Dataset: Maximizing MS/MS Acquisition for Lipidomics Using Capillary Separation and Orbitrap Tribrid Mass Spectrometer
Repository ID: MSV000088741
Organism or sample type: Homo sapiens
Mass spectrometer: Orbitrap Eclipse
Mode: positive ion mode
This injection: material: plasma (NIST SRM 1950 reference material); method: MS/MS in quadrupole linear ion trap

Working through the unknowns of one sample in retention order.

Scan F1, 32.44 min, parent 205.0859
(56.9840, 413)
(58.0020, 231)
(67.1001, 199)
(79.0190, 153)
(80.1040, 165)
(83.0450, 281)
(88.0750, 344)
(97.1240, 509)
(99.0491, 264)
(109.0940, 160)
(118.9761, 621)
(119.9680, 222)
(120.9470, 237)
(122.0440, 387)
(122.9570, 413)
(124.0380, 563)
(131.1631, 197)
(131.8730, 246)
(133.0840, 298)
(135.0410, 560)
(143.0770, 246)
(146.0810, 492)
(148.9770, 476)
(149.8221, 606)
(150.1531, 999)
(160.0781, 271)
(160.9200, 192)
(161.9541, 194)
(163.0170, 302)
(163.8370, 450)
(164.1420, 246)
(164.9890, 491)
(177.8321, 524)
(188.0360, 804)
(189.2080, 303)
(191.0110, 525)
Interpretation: Tentative composition C12H13O3+. Some main peaks are unassigned, so the spectrum may be mixed.

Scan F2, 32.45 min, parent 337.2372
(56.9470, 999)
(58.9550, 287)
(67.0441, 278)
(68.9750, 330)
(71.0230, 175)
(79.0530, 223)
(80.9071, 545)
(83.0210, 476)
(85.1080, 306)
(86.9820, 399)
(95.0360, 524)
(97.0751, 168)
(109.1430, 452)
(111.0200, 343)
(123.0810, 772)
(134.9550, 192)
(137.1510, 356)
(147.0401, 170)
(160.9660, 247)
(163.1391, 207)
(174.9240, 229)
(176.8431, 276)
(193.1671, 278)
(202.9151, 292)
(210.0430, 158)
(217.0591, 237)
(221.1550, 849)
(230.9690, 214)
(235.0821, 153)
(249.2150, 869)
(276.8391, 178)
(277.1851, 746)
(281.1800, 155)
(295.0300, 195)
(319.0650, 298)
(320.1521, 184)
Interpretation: Tentative composition C20H33O4+. Some main peaks are unassigned, so the spectrum may be mixed.

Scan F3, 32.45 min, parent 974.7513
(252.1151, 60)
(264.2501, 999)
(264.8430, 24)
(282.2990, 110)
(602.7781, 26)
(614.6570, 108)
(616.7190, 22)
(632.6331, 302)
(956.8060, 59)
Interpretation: Tentative composition C54H104NO13+. Some main peaks are unassigned, so the spectrum may be mixed.

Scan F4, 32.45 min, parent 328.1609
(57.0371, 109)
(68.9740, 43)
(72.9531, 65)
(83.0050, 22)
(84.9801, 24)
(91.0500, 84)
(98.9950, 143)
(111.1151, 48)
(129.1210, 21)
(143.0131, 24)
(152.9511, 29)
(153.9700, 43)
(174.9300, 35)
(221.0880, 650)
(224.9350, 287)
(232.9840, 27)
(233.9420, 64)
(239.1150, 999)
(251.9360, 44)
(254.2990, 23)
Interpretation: Candidate ion formulas, none certain: C12H26NO9+ (37% of fragment height).

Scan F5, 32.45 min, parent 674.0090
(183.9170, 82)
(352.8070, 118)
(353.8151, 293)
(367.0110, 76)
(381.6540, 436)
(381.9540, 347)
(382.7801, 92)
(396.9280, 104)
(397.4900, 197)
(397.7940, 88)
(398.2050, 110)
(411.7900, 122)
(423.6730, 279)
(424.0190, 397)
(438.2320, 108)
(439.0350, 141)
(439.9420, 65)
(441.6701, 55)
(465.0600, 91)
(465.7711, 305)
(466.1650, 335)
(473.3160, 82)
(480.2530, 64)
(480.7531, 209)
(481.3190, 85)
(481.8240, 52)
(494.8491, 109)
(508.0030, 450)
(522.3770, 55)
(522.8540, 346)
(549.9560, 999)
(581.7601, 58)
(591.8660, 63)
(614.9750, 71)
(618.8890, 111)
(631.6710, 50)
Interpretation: Reads as inorganic or metal-containing ion.

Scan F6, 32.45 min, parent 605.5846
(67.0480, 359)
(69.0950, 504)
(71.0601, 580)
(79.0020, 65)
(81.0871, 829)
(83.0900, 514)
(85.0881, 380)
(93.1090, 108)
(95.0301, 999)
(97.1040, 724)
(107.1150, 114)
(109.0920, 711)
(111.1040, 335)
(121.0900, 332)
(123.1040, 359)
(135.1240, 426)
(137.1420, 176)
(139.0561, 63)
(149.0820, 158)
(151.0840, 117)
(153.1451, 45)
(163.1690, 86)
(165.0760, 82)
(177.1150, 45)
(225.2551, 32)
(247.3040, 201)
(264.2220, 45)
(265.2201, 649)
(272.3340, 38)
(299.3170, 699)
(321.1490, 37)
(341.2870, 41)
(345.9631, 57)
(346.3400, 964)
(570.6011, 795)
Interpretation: Unknown.

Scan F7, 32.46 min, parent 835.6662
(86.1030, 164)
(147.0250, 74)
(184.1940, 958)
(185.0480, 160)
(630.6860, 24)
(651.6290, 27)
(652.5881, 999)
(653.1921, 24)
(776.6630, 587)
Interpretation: Likely formula C47H93N2O6P ([M+Na]+, ion C47H93N2NaO6P+). Class: Sphingolipids. A better scan would help confirm this.
Fragment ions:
  776.6630: C46H92NNaO4P+ (CHNO2 lost)

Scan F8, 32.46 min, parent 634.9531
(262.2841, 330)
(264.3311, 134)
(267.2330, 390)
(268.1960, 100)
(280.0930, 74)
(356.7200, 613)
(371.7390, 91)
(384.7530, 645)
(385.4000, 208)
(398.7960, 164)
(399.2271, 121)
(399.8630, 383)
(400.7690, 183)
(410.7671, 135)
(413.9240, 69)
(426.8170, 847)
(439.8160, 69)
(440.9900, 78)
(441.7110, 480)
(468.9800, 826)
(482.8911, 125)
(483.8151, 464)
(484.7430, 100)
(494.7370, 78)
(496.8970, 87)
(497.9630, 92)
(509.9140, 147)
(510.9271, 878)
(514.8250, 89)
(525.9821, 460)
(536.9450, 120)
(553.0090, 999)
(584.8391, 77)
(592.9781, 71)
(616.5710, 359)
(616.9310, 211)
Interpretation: Reads as inorganic or metal-containing ion.

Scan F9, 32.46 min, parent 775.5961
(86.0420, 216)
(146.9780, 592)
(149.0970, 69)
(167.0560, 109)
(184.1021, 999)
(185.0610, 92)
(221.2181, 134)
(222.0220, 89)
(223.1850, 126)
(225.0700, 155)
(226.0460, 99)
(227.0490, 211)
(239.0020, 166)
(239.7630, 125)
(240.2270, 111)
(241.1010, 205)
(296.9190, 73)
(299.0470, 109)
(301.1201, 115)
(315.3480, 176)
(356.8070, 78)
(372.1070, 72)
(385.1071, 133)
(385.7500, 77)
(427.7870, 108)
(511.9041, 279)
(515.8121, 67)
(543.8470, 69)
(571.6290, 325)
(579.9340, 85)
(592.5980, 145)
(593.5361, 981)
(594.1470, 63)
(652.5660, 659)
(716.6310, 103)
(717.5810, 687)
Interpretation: Tentative composition C42H84N2O8P+.

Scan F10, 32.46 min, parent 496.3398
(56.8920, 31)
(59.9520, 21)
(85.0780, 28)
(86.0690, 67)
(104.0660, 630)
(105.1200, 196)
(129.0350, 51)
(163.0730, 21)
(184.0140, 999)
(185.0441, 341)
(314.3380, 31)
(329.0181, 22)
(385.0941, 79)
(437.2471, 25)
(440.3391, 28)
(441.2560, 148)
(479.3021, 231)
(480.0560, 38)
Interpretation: Tentative composition C24H51NO7P+. A better scan would help confirm this.

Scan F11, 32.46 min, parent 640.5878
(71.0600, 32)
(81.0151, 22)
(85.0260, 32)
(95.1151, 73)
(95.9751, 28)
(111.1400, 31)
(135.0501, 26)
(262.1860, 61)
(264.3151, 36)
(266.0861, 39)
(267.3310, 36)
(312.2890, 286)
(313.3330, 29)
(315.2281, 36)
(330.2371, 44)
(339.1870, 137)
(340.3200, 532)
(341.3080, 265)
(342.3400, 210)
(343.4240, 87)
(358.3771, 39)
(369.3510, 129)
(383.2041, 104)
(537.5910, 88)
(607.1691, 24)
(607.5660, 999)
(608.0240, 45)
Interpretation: Ion formula C39H78NO5+; adduct and structure open.

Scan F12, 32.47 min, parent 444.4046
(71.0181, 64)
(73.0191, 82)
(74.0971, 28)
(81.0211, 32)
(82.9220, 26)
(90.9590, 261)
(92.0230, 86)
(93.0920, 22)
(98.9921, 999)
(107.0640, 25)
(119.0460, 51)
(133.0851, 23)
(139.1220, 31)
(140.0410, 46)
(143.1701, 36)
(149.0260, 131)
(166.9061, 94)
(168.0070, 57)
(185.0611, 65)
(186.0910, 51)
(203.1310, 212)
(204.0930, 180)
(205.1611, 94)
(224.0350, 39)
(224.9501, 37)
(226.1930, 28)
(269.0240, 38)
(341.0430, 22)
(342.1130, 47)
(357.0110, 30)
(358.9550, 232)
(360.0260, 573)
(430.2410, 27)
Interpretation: Tentative composition C26H54NO4+. Some main peaks are unassigned, so the spectrum may be mixed.

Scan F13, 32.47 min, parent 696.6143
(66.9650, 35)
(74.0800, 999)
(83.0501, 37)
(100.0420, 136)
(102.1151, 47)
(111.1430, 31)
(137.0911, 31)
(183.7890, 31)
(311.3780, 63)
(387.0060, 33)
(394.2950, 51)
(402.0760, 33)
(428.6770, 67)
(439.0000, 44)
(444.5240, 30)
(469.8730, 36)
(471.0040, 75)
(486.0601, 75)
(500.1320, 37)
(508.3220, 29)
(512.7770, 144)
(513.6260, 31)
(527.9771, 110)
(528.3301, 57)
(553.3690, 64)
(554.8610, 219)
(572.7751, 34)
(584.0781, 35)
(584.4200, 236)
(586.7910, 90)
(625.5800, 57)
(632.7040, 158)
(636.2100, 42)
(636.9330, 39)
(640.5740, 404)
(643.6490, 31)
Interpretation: Tentative composition C42H82NO6+. A better scan would help confirm this. Some main peaks are unassigned, so the spectrum may be mixed.

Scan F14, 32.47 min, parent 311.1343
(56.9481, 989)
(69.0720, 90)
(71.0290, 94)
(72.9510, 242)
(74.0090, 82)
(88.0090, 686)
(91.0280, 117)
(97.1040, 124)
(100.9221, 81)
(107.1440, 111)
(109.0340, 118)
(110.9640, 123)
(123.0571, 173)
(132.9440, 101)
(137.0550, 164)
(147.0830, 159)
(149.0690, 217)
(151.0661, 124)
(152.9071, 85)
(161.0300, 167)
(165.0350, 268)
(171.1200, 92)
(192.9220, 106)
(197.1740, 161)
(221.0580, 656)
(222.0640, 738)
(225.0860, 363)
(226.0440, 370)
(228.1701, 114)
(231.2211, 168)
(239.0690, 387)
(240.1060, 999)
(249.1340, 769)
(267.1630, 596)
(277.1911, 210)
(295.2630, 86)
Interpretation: Reads as siloxane background ion. A better scan would help confirm this.

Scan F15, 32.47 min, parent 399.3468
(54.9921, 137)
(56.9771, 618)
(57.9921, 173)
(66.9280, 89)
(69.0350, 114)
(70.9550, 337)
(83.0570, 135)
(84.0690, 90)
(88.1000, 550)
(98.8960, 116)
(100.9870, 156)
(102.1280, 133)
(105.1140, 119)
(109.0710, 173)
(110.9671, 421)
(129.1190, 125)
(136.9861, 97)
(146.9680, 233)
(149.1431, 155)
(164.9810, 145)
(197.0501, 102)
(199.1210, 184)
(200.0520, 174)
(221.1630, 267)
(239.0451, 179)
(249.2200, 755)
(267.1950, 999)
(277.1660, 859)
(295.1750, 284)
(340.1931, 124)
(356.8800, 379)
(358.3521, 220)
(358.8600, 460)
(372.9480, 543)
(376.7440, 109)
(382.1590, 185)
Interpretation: Tentative composition C24H47O4+. Some main peaks are unassigned, so the spectrum may be mixed.

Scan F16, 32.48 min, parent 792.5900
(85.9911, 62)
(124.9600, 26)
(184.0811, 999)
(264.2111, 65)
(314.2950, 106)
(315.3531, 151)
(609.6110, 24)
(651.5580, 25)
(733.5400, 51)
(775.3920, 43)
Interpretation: Tentative composition C46H83NO7P+.
